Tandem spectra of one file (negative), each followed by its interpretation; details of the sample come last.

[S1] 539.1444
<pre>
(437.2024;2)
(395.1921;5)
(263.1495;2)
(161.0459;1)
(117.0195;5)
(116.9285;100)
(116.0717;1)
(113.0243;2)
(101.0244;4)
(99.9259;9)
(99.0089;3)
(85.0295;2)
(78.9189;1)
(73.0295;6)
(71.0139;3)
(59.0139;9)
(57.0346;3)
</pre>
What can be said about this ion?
Low-mass fragments fit 73.0295 C3H5O2-, 59.0139 C2H3O2-. No confident formula. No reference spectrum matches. Collision energy 27.5.

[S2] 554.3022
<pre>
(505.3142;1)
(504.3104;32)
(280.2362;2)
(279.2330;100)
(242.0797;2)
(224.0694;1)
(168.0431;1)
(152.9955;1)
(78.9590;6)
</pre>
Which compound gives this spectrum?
Likely the lipid LPC 18:2 (C26H50NO7P, [M+Cl]-). Collision energy 27.5.
Fragment ions: 279.2330 C18H31O2-

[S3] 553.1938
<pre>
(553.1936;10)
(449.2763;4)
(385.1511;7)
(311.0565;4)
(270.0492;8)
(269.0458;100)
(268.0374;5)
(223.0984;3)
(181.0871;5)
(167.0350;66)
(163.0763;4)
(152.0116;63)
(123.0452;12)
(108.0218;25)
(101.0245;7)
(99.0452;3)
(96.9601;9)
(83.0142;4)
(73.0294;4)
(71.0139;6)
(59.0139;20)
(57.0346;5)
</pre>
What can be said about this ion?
Low-mass fragments fit 123.0452 C7H7O2-, 101.0245 C4H5O3-, 71.0139 C3H3O2-, 59.0139 C2H3O2-, 57.0346 C3H5O-. Tentative formulas, best first: C27H29N4O9- (93% of fragment height). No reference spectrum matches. Collision energy 27.5.

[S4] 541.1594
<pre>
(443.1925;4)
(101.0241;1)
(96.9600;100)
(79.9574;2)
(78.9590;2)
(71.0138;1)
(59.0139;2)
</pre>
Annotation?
Tentative formulas, best first: C21H33O14S- (93% of fragment height). Assuming C21H33O14S-: assigned ions: 443.1925 C21H31O10-, 96.9600 HO4S-. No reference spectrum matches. Collision energy 27.5.

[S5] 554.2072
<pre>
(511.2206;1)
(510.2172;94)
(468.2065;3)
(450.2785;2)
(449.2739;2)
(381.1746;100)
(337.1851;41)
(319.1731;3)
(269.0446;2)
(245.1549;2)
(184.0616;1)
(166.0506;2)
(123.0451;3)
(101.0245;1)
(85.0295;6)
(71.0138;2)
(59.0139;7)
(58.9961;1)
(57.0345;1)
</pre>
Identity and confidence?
Precursor loses CO2 to 510.2172. Low-mass fragments fit 85.0295 C4H5O2-, 59.0139 C2H3O2-. Tentative formulas, best first: C26H36NO10S- (92% of fragment height); C22H36NO15- (86% of fragment height). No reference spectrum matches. Collision energy 27.5.

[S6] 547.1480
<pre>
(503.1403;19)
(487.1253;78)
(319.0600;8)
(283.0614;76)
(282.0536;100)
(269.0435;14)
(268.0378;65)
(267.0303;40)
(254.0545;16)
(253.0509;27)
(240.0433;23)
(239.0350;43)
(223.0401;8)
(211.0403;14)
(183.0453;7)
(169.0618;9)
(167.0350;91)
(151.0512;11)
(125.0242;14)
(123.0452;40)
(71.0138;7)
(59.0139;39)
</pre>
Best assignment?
[M+CH3COO]- of C24H24O11; probably Acetylglycitin, COc1cc2c(=O)c(-c3ccc(O)cc3)coc2cc1OC1OC(COC(C)=O)C(O)C(O)C1O or a near isomer. Class: Isoflavonoids. Collision energy 27.5.
Candidates for C24H24O11 [M+CH3COO]-, with the chance of each: Acetylglycitin, COc1cc2c(=O)c(-c3ccc(O)cc3)coc2cc1OC1OC(COC(C)=O)C(O)C(O)C1O 13% | other 87%
Fragment ions: 487.1253 C24H23O11- loss of C2H4O2 | 319.0600 C19H11O5- | 283.0614 C16H11O5- | 282.0536 C16H10O5-• | 268.0378 C15H8O5-• | 253.0509 C15H9O4- | 240.0433 C14H8O4-• | 211.0403 C13H7O3- | 183.0453 C12H7O2- | 167.0350 C8H7O4- | 125.0242 C6H5O3- | 123.0452 C7H7O2- | 71.0138 C3H3O2- | 59.0139 C2H3O2-

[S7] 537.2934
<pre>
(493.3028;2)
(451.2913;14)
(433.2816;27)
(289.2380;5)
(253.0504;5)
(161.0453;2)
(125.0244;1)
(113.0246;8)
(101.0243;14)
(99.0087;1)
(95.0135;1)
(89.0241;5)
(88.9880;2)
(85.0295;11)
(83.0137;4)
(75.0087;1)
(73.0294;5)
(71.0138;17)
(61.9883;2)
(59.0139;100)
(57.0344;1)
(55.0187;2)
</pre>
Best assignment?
Ion C25H45O12-, likely [M-H]- of C25H46O12; structure open. Collision energy 27.5.
Fragment ions: 451.2913 C22H43O9- loss of C3H2O3 | 433.2816 C22H41O8- | 289.2380 C16H33O4- | 253.0504 C15H9O4- | 113.0246 C5H5O3- | 101.0243 C4H5O3- | 89.0241 C3H5O3- | 85.0295 C4H5O2- | 73.0294 C3H5O2- | 71.0138 C3H3O2- | 59.0139 C2H3O2-

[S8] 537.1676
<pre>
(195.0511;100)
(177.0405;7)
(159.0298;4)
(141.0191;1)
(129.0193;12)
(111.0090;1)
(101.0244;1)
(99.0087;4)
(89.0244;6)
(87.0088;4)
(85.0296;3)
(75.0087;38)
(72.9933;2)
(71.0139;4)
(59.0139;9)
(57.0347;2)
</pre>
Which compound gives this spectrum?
Low-mass fragments fit 129.0193 C5H5O4-, 89.0244 C3H5O3-, 75.0087 C2H3O3-, 59.0139 C2H3O2-. Tentative formulas, best first: C29H30O8P- (100% of fragment height). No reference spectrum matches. Collision energy 27.5.

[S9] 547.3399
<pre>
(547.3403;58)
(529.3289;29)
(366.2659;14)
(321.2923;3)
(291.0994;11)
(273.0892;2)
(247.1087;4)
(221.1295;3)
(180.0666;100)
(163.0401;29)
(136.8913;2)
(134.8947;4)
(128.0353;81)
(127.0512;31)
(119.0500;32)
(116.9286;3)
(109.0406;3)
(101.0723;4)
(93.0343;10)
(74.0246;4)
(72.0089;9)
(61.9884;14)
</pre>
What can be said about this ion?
Ion formula probably C30H47N2O7-. Collision energy 27.5.
Fragment ions: 547.3403 C30H47N2O7- (precursor) | 529.3289 C30H45N2O6- loss of H2O | 366.2659 C21H36NO4- | 291.0994 C14H15N2O5- | 180.0666 C9H10NO3- | 163.0401 C9H7O3- | 128.0353 C5H6NO3- | 127.0512 C5H7N2O2- | 119.0500 C8H7O- | 93.0343 C6H5O- | 72.0089 C2H2NO2-

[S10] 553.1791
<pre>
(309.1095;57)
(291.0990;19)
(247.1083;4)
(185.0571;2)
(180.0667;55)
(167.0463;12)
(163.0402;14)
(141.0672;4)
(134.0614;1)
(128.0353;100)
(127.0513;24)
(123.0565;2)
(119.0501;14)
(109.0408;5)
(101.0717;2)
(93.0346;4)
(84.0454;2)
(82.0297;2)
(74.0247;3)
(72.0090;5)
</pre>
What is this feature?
Ion C23H29N4O12-, likely [M-H]- of C23H30N4O12; structure open. Collision energy 27.5.
Fragment ions: 309.1095 C14H17N2O6- | 291.0990 C14H15N2O5- | 180.0667 C9H10NO3- | 167.0463 C7H7N2O3- | 163.0402 C9H7O3- | 128.0353 C5H6NO3- | 127.0513 C5H7N2O2- | 119.0501 C8H7O- | 109.0408 C5H5N2O- | 72.0090 C2H2NO2-

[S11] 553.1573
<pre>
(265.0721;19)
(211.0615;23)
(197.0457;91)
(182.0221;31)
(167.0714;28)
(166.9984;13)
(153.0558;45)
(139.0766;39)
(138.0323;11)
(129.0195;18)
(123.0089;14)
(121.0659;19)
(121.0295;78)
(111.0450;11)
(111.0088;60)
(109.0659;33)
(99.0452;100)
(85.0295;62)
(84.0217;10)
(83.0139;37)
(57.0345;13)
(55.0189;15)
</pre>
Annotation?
Ion C25H29O14-, likely [M-H]- of C25H30O14; structure open. Collision energy 27.5.
Fragment ions: 265.0721 C13H13O6- | 211.0615 C10H11O5- | 197.0457 C9H9O5- | 182.0221 C8H6O5-• | 167.0714 C9H11O3- | 153.0558 C8H9O3- | 139.0766 C8H11O2- | 138.0323 C7H6O3-• | 129.0195 C5H5O4- | 121.0659 C8H9O- | 121.0295 C7H5O2- | 111.0450 C6H7O2- | 111.0088 C5H3O3- | 109.0659 C7H9O- | 99.0452 C5H7O2- | 85.0295 C4H5O2- | 83.0139 C4H3O2- | 57.0345 C3H5O- | 55.0189 C3H3O-

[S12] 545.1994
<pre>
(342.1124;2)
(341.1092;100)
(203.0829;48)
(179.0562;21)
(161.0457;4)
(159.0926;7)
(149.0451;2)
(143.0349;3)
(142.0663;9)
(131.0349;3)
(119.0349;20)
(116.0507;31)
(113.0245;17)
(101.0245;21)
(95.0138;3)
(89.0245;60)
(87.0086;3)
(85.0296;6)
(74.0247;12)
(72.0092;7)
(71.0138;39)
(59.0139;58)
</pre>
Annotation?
Low-mass fragments fit 159.0926 C10H11N2-, 142.0663 C10H8N-, 119.0349 C4H7O4-, 116.0507 C8H6N-, 113.0245 C5H5O3-, 101.0245 C4H5O3-, 89.0245 C3H5O3-, 85.0296 C4H5O2-, 74.0247 C2H4NO2-, 72.0092 C2H2NO2-, 71.0138 C3H3O2-, 59.0139 C2H3O2-. Commonly read as 113.0245 (hexuronic acid or hexose fragment), 89.0245 (lactate), though other structures fit. Tentative formulas, best first: C23H33N2O13- (100% of fragment height); C24H37N2O8S2- (100% of fragment height). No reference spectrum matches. Collision energy 27.5.

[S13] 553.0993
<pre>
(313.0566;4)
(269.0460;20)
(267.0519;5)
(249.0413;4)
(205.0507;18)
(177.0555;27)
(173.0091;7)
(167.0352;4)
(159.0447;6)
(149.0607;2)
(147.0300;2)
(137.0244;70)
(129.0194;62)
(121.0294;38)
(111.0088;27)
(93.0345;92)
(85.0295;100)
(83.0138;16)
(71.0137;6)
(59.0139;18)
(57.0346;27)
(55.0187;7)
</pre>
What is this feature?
Ion formula probably C27H21O13-. Collision energy 27.5.
Fragment ions: 313.0566 C13H13O9- | 269.0460 C15H9O5- | 205.0507 C11H9O4- | 177.0555 C10H9O3- | 173.0091 C6H5O6- | 167.0352 C8H7O4- | 159.0447 C10H7O2- | 137.0244 C7H5O3- | 129.0194 C5H5O4- | 121.0294 C7H5O2- | 111.0088 C5H3O3- | 93.0345 C6H5O- | 85.0295 C4H5O2- | 83.0138 C4H3O2- | 71.0137 C3H3O2- | 59.0139 C2H3O2- | 57.0346 C3H5O- | 55.0187 C3H3O-

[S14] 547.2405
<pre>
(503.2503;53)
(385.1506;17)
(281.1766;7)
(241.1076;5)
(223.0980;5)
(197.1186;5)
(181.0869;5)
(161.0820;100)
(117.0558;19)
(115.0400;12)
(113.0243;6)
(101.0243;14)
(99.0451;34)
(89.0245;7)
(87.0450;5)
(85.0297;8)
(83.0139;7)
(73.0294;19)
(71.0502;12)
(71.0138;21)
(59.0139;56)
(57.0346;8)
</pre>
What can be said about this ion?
Ion formula probably C25H39O13-. Collision energy 27.5.
Fragment ions: 503.2503 C24H39O11- loss of CO2 | 385.1506 C18H25O9- | 281.1766 C16H25O4- | 241.1076 C12H17O5- | 223.0980 C12H15O4- | 197.1186 C11H17O3- | 181.0869 C10H13O3- | 161.0820 C7H13O4- | 117.0558 C5H9O3- | 115.0400 C5H7O3- | 113.0243 C5H5O3- | 101.0243 C4H5O3- | 99.0451 C5H7O2- | 89.0245 C3H5O3- | 87.0450 C4H7O2- | 85.0297 C4H5O2- | 83.0139 C4H3O2- | 73.0294 C3H5O2- | 71.0502 C4H7O- | 71.0138 C3H3O2- | 59.0139 C2H3O2- | 57.0346 C3H5O-

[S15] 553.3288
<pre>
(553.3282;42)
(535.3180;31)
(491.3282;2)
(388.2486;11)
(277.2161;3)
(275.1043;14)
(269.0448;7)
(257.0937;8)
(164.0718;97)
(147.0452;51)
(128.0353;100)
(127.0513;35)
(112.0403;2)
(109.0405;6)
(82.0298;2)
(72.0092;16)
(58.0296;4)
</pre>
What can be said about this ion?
Ion formula probably C32H45N2O6-. Collision energy 27.5.
Fragment ions: 553.3282 C32H45N2O6- (precursor) | 535.3180 C32H43N2O5- loss of H2O | 388.2486 C23H34NO4- | 275.1043 C14H15N2O4- | 269.0448 C15H9O5- | 257.0937 C14H13N2O3- | 164.0718 C9H10NO2- | 147.0452 C9H7O2- | 128.0353 C5H6NO3- | 127.0513 C5H7N2O2- | 109.0405 C5H5N2O- | 72.0092 C2H2NO2- | 58.0296 C2H4NO-

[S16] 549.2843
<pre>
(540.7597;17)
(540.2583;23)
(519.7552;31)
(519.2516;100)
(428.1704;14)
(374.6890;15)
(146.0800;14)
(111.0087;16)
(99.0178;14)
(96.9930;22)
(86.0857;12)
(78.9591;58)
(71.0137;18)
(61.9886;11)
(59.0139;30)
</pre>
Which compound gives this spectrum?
Low-mass fragments fit 111.0087 C5H3O3-, 71.0137 C3H3O2-, 59.0139 C2H3O2-. No confident formula. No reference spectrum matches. Collision energy 27.5.

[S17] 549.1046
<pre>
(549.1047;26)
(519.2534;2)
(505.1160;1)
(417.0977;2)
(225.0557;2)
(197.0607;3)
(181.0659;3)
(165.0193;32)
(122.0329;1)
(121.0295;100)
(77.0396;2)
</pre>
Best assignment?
Tentatively O=C(O)c1ccc(C(=O)OCCOC(=O)c2ccc(C(=O)OCCOC(=O)c3ccc(C(=O)O)cc3)cc2)cc1 or a related isomer (C28H22O12, [M-H]-). Collision energy 27.5.
Candidates for C28H22O12 [M-H]-, with the chance of each: O=C(O)c1ccc(C(=O)OCCOC(=O)c2ccc(C(=O)OCCOC(=O)c3ccc(C(=O)O)cc3)cc2)cc1 38% | other 62%
Fragment ions: 549.1047 C28H21O12- (precursor) | 165.0193 C8H5O4- | 121.0295 C7H5O2-

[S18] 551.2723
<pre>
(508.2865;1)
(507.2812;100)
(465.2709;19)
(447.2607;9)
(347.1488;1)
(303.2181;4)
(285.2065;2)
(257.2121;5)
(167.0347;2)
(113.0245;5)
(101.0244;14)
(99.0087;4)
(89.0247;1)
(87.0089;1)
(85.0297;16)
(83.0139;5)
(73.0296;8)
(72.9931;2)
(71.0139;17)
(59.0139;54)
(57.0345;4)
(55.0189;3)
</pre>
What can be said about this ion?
Ion C25H43O13-, likely [M-H]- of C25H44O13; structure open. Collision energy 27.5.
Fragment ions: 507.2812 C24H43O11- loss of CO2 | 465.2709 C22H41O10- loss of C3H2O3 | 447.2607 C22H39O9- | 257.2121 C15H29O3- | 113.0245 C5H5O3- | 101.0244 C4H5O3- | 99.0087 C4H3O3- | 85.0297 C4H5O2- | 83.0139 C4H3O2- | 73.0296 C3H5O2- | 71.0139 C3H3O2- | 59.0139 C2H3O2-

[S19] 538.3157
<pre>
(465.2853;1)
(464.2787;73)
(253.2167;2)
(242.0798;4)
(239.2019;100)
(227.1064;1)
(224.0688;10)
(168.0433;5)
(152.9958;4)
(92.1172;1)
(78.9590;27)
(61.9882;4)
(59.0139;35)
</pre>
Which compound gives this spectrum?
Ion formula C25H49NO9P-; adduct and structure open. Class: Glycerophospholipids. Collision energy 27.5.
Fragment ions: 464.2787 C22H43NO7P- loss of C3H6O2 | 239.2019 C15H27O2- | 224.0688 C7H15NO5P- | 168.0433 C4H11NO4P- | 152.9958 C3H6O5P- | 78.9590 O3P- | 59.0139 C2H3O2-

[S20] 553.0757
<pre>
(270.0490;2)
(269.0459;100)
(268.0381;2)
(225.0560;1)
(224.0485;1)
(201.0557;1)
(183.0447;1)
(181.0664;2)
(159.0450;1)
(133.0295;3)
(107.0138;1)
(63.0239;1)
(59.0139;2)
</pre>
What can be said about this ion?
Tentatively Malonylgenistin, O=C(O)CC(=O)OCC1OC(Oc2cc(O)c3c(=O)c(-c4ccc(O)cc4)coc3c2)C(O)C(O)C1O or a related isomer (C24H22O13, [M+Cl]-). Collision energy 27.5.
Candidates for C24H22O13 [M+Cl]-, with the chance of each: Malonylgenistin, O=C(O)CC(=O)OCC1OC(Oc2cc(O)c3c(=O)c(-c4ccc(O)cc4)coc3c2)C(O)C(O)C1O 24% | O=C(O)CC(=O)OCC1OC(Oc2ccc(-c3coc4cc(O)cc(O)c4c3=O)cc2)C(O)C(O)C1O 3% | other 73%
Fragment ions: 269.0459 C15H9O5-

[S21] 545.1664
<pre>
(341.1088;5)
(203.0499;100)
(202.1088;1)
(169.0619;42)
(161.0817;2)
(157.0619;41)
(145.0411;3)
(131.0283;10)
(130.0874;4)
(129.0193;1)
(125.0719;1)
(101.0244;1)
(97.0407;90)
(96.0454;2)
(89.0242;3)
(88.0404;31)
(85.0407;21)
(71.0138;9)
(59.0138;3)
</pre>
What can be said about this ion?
Tentative formulas, best first: C19H33N2O14S- (100% of fragment height). Assuming C19H33N2O14S-: main product ions: 341.1088 C12H21O11-, 169.0619 C7H9N2O3-, 157.0619 C6H9N2O3-, 131.0283 C4H7N2OS-, 97.0407 C4H5N2O-, 88.0404 C3H6NO2-, 85.0407 C3H5N2O-, 71.0138 C3H3O2-. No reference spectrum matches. Collision energy 27.5.

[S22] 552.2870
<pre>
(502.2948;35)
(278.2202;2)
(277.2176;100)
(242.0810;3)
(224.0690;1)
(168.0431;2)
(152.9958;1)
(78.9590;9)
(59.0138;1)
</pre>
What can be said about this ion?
Tentatively the lipid LPC 18:3 (C26H48NO7P, [M+Cl]-). Collision energy 27.5.
Fragment ions: 277.2176 C18H29O2-

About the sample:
Organism listed for the study: Glycine max
Acquired on: Q Exactive
Project: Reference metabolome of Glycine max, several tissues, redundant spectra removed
